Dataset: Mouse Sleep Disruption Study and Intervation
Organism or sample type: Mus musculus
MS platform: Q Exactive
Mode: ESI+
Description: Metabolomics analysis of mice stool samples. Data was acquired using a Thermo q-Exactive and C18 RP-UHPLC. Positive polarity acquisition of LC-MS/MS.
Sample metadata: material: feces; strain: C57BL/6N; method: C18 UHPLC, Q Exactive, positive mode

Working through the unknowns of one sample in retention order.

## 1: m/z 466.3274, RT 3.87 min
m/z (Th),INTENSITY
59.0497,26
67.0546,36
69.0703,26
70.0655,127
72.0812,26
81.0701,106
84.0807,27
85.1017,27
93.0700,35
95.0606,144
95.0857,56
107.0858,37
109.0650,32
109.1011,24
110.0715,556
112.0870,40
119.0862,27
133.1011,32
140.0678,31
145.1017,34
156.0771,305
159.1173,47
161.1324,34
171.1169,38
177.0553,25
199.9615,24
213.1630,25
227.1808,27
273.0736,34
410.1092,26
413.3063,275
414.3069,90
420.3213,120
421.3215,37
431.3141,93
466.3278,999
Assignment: Best ion formula, uncertain: C25H44N3O5+.
Possible structures for C25H43N3O5 [M+H]+ (probability): 0.10 O=C(O)CCCCCCCCCCCCCCCCCC(=O)NC(Cc1cnc[nH]1)C(=O)O (in silico) | 0.90 other
Peak assignments: 466.3278 precursor | 431.3141 C25H41N3O3+• | 420.3213 C24H42N3O3+ | 413.3063 C25H39N3O2+• | 227.1808 C17H23+ | 213.1630 C16H21+ | 177.0553 C10H9O3+ | 171.1169 C13H15+ | 161.1324 C12H17+ | 159.1173 C12H15+ | 156.0771 C6H10N3O2+ | 145.1017 C11H13+ | 133.1011 C10H13+ | 119.0862 C9H11+ | 112.0870 C5H10N3+ | 110.0715 C5H8N3+ | 109.1011 C8H13+ | 109.0650 C7H9O+ | 107.0858 C8H11+ | 95.0857 C7H11+ | 95.0606 C5H7N2+ | 93.0700 C7H9+ | 85.1017 C6H13+ | 84.0807 C5H10N+ | 81.0701 C6H9+ | 72.0812 C4H10N+ | 70.0655 C4H8N+ | 69.0703 C5H9+ | 67.0546 C5H7+ | 59.0497 C3H7O+

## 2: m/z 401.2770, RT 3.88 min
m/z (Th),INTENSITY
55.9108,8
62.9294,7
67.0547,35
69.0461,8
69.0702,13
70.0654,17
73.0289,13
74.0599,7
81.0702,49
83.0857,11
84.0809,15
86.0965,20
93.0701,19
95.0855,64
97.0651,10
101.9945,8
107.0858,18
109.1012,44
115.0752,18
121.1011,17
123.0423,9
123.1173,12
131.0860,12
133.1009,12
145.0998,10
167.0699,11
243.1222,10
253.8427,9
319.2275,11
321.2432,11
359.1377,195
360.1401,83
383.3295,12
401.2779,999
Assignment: Ion formula C22H38N2NaO3+; adduct and structure open. Another ion of the same compound would help confirm this.

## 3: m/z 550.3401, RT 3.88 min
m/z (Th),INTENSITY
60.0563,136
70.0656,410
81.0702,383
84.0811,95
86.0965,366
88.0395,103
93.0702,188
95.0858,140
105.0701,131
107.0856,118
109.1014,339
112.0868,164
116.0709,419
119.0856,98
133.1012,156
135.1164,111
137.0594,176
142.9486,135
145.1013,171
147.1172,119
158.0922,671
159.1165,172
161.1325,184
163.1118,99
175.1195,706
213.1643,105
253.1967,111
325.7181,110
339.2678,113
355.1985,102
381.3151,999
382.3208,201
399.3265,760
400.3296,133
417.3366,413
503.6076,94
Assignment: Ion formula C27H52NO8S+; adduct and structure open. This scan alone may not settle the call.
Peak assignments: 339.2678 C24H35O+ | 253.1967 C19H25+ | 213.1643 C16H21+ | 163.1118 C11H15O+ | 161.1325 C12H17+ | 159.1165 C12H15+ | 147.1172 C11H15+ | 145.1013 C11H13+ | 137.0594 C8H9O2+ | 135.1164 C10H15+ | 133.1012 C10H13+ | 119.0856 C9H11+ | 109.1014 C8H13+ | 107.0856 C8H11+ | 105.0701 C8H9+ | 95.0858 C7H11+ | 93.0702 C7H9+ | 81.0702 C6H9+

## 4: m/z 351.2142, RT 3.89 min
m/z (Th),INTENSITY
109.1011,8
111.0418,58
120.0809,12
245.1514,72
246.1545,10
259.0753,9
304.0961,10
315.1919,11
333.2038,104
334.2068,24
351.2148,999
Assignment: Losses from the precursor: H2O to 333.2038, 2 H2O to 315.1919. Fragments with one fitting formula: 109.1011 C8H13+. Candidate ion formulas, none certain: C18H32NaO5+, score 0.16.

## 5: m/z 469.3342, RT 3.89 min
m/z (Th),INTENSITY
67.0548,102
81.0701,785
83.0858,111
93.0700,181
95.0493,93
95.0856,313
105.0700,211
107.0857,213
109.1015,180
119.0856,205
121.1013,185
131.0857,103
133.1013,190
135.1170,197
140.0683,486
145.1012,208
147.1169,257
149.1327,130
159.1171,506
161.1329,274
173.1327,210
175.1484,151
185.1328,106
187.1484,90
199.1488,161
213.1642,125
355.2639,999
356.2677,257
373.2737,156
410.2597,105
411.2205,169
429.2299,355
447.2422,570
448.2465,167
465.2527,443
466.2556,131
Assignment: Best ion formula, uncertain: C30H45O4+. This scan alone may not settle the call.
Peak assignments: 373.2737 C24H37O3+ | 355.2639 C24H35O2+ | 213.1642 C16H21+ | 199.1488 C15H19+ | 187.1484 C14H19+ | 185.1328 C14H17+ | 175.1484 C13H19+ | 173.1327 C13H17+ | 161.1329 C12H17+ | 159.1171 C12H15+ | 149.1327 C11H17+ | 147.1169 C11H15+ | 145.1012 C11H13+ | 135.1170 C10H15+ | 133.1013 C10H13+ | 131.0857 C10H11+ | 121.1013 C9H13+ | 119.0856 C9H11+ | 109.1015 C8H13+ | 107.0857 C8H11+ | 105.0700 C8H9+ | 95.0856 C7H11+ | 95.0493 C6H7O+ | 93.0700 C7H9+ | 83.0858 C6H11+ | 81.0701 C6H9+ | 67.0548 C5H7+

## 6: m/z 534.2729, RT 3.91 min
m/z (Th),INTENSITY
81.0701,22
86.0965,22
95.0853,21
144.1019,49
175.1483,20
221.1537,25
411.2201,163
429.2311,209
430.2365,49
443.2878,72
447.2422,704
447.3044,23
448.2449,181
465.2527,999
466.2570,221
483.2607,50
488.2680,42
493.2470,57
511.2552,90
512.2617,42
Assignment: Candidate ion formulas, none certain: C25H44NO9S+, score 0.29.

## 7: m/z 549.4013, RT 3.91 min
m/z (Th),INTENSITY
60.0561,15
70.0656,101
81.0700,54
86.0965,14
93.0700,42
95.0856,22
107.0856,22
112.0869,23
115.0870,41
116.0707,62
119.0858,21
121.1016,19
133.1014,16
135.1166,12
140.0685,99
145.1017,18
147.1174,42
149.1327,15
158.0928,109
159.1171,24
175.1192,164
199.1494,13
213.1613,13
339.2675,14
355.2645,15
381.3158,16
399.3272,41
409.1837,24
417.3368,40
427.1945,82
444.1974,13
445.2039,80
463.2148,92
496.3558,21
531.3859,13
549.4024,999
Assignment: Likely Arg-UDCA, CC(CCC(=O)NC(CCCNC(=N)N)C(=O)O)C1CCC2C3C(O)CC4CC(O)CCC4(C)C3CCC12C or a close isomer (C30H52N4O5, [M+H]+). Class: Steroids and steroid derivatives.
Peak assignments: 549.4024 precursor | 496.3558 C30H46N3O3+ | 417.3368 C27H45O3+ | 399.3272 C27H43O2+ | 381.3158 C27H41O+ | 355.2645 C24H35O2+ | 339.2675 C24H35O+ | 213.1613 C11H21N2O2+ | 199.1494 C15H19+ | 175.1192 C6H15N4O2+ | 159.1171 C12H15+ | 158.0928 C6H12N3O2+ | 149.1327 C11H17+ | 147.1174 C11H15+ | 145.1017 C11H13+ | 140.0685 C5H8N4O+• | 135.1166 C10H15+ | 133.1014 C10H13+ | 121.1016 C9H13+ | 119.0858 C9H11+ | 116.0707 C5H10NO2+ | 115.0870 C5H11N2O+ | 112.0869 C5H10N3+ | 107.0856 C8H11+ | 95.0856 C7H11+ | 93.0700 C7H9+ | 86.0965 C5H12N+ | 81.0700 C6H9+ | 70.0656 C4H8N+

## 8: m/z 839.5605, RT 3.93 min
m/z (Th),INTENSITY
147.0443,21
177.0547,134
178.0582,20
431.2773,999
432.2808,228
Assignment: Best ion formula, uncertain: C48H80NaO10+. This scan alone may not settle the call.
Peak assignments: 177.0547 C10H9O3+

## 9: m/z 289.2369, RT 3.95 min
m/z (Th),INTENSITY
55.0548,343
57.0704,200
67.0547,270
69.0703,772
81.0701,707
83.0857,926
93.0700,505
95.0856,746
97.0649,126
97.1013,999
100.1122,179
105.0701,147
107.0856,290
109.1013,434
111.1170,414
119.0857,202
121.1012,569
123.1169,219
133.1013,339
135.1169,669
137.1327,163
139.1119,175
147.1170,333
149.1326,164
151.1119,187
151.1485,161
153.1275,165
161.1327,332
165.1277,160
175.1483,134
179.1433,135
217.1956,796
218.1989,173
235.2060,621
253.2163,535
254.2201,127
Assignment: C16H33O4+; most likely C16H32O4 as [M+H]+. No structure assigned.
Possible structures for C16H32O4 [M+H]+ (probability): 0.13 10,16-dihydroxyhexadecanoic acid, O=C(O)CCCCCCCCC(O)CCCCCCO | 0.05 9,16-dihydroxy-palmitic acid, O=C(O)CCCCCCCC(O)CCCCCCCO | 0.03 11,16-dihydroxyhexadecanoic acid, O=C(O)CCCCCCCCCC(O)CCCCCO | 0.79 other
Peak assignments: 253.2163 C16H29O2+ | 235.2060 C16H27O+ | 217.1956 C16H25+ | 175.1483 C13H19+ | 153.1275 C10H17O+ | 151.1485 C11H19+ | 151.1119 C10H15O+ | 149.1326 C11H17+ | 147.1170 C11H15+ | 139.1119 C9H15O+ | 137.1327 C10H17+ | 135.1169 C10H15+ | 133.1013 C10H13+ | 123.1169 C9H15+ | 121.1012 C9H13+ | 119.0857 C9H11+ | 111.1170 C8H15+ | 109.1013 C8H13+ | 107.0856 C8H11+ | 105.0701 C8H9+ | 97.1013 C7H13+ | 97.0649 C6H9O+ | 95.0856 C7H11+ | 93.0700 C7H9+ | 83.0857 C6H11+ | 81.0701 C6H9+ | 69.0703 C5H9+ | 67.0547 C5H7+ | 57.0704 C4H9+ | 55.0548 C4H7+

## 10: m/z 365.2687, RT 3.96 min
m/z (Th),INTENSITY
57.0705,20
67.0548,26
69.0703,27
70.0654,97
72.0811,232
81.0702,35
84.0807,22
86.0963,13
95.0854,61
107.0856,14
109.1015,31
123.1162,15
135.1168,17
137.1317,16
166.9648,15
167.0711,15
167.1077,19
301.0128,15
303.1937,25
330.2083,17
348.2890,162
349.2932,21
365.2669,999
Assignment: Fragments with one fitting formula: 135.1168 C10H15+, 123.1162 C9H15+, 109.1015 C8H13+, 107.0856 C8H11+, 95.0854 C7H11+, 86.0963 C5H12N+, 84.0807 C5H10N+, 81.0702 C6H9+, 72.0811 C4H10N+, 70.0654 C4H8N+, 69.0703 C5H9+, 67.0548 C5H7+, 57.0705 C4H9+. Possible markers: 70.0654 (proline immonium).

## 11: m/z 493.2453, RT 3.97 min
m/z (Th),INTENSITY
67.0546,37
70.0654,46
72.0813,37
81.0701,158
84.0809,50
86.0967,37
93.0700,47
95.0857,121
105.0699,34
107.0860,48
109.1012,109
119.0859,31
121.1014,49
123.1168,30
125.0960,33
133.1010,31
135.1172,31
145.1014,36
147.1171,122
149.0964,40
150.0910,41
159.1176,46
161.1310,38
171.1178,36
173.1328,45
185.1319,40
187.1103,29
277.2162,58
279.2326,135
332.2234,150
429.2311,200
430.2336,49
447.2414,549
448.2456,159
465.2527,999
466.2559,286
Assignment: Losses from the precursor: CO to 465.2527, CH2O2 to 447.2414, CH2O2 + H2O to 429.2311. Fragments with one fitting formula: 147.1171 C11H15+, 109.1012 C8H13+, 95.0857 C7H11+, 84.0809 C5H10N+, 81.0701 C6H9+. Candidate ion formulas, none certain: C27H33N4O5+, score 0.08.

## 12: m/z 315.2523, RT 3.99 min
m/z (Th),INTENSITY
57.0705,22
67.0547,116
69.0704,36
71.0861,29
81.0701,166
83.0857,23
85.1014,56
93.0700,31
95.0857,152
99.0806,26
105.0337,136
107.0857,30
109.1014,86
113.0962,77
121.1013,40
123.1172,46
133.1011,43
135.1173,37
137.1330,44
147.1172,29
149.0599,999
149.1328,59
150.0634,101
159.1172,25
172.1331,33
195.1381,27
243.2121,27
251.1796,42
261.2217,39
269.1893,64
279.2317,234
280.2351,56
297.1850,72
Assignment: C18H35O4+; most likely C18H34O4 as [M+H]+. No structure assigned.

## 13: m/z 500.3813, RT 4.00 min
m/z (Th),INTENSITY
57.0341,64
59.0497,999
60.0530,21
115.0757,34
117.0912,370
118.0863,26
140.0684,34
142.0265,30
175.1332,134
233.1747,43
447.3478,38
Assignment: [M+NH4]+ of C24H50O9, probably PPG (8), CC(O)COC(C)COC(C)COC(C)COC(C)COC(C)COC(C)COC(C)CO. Class: Organooxygen compounds.
Possible structures for C24H50O9 [M+NH4]+ (probability): 0.72 PPG (8), CC(O)COC(C)COC(C)COC(C)COC(C)COC(C)COC(C)COC(C)CO | 0.06 CC(O)COC(C)COC(C)COC(C)COCC(C)OCC(C)OCC(C)OCC(C)O | 0.22 other
Peak assignments: 233.1747 C12H25O4+ | 175.1332 C9H19O3+ | 117.0912 C6H13O2+ | 59.0497 C3H7O+ | 57.0341 C3H5O+

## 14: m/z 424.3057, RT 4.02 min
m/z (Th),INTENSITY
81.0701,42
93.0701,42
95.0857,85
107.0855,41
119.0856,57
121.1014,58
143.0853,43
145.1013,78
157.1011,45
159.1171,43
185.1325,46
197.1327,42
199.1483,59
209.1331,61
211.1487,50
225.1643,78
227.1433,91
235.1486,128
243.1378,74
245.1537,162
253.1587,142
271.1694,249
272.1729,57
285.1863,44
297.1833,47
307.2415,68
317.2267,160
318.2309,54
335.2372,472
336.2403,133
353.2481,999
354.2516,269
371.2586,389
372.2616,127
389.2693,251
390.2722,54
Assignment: Tentatively 7-Ketodeoxycholic acid, CC(CCC(=O)O)C1CCC2C3C(=O)CC4CC(O)CCC4(C)C3CC(O)C12C (C24H38O5, [M+NH4]+).
Possible structures for C24H38O5 [M+NH4]+ (probability): 0.66 7-Ketodeoxycholic acid, CC(CCC(=O)O)C1CCC2C3C(=O)CC4CC(O)CCC4(C)C3CC(O)C12C | 0.34 other
Peak assignments: 389.2693 C24H37O4+ | 371.2586 C24H35O3+ | 353.2481 C24H33O2+ | 335.2372 C24H31O+ | 307.2415 C23H31+ | 227.1433 C16H19O+ | 225.1643 C17H21+ | 211.1487 C16H19+ | 209.1331 C16H17+ | 199.1483 C15H19+ | 197.1327 C15H17+ | 185.1325 C14H17+ | 159.1171 C12H15+ | 157.1011 C12H13+ | 145.1013 C11H13+ | 143.0853 C11H11+ | 121.1014 C9H13+ | 119.0856 C9H11+ | 107.0855 C8H11+ | 95.0857 C7H11+ | 93.0701 C7H9+ | 81.0701 C6H9+

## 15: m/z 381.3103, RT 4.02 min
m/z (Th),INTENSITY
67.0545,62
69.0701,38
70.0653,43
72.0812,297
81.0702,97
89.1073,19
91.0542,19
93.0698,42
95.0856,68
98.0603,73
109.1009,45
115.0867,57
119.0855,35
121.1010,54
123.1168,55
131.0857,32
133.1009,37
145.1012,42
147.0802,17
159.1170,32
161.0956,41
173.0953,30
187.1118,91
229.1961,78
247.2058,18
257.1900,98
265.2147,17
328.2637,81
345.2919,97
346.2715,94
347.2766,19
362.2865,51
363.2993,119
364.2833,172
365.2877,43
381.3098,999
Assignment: C22H41N2O3+; most likely C22H40N2O3 as [M+H]+. No structure assigned. This scan alone may not settle the call.
Peak assignments: 381.3098 precursor | 364.2833 C22H38NO3+ | 363.2993 C22H39N2O2+ | 345.2919 C22H37N2O+ | 328.2637 C22H34NO+ | 265.2147 C17H29O2+ | 247.2058 C17H27O+ | 187.1118 C13H15O+ | 173.0953 C12H13O+ | 161.0956 C11H13O+ | 159.1170 C12H15+ | 147.0802 C10H11O+ | 145.1012 C11H13+ | 133.1009 C10H13+ | 131.0857 C10H11+ | 123.1168 C9H15+ | 121.1010 C9H13+ | 119.0855 C9H11+ | 115.0867 C5H11N2O+ | 109.1009 C8H13+ | 98.0603 C5H8NO+ | 95.0856 C7H11+ | 93.0698 C7H9+ | 91.0542 C7H7+ | 89.1073 C4H13N2+ | 81.0702 C6H9+ | 72.0812 C4H10N+ | 70.0653 C4H8N+ | 69.0701 C5H9+ | 67.0545 C5H7+
